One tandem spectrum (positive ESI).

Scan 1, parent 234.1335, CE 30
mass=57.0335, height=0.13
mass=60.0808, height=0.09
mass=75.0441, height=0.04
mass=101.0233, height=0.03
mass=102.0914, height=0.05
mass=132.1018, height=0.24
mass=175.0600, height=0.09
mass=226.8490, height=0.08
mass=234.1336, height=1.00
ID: Ion formula probably C10H20NO5+. (p = 0.75).
Peak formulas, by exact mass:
- 234.1336 = precursor
- 175.0600 = C7H11O5+ (loss of C3H9N)
- 132.1018 = C6H14NO2+ (loss of C4H6O3)
- 102.0914 = C5H12NO+ (loss of C5H8O4)
- 101.0233 = C4H5O3+ (loss of C6H15NO2)
- 75.0441 = C3H7O2+ (loss of C7H13NO3)
- 60.0808 = C3H10N+ (loss of C7H10O5)
- 57.0335 = C3H5O+ (loss of C7H15NO4)
